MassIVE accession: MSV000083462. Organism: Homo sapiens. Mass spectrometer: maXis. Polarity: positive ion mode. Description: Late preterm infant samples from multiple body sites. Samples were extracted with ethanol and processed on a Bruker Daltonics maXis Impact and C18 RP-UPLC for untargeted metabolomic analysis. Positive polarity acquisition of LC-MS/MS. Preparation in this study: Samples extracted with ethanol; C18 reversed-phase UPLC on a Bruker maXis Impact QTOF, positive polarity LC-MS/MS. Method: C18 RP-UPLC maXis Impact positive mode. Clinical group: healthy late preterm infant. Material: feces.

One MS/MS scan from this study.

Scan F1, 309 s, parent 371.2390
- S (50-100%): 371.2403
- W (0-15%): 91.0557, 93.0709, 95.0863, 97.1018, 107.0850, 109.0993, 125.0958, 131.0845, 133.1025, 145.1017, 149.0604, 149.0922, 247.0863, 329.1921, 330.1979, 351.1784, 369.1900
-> Precursor loses C3H6 to 329.1921. Ion formula probably C18H36NaO6+.
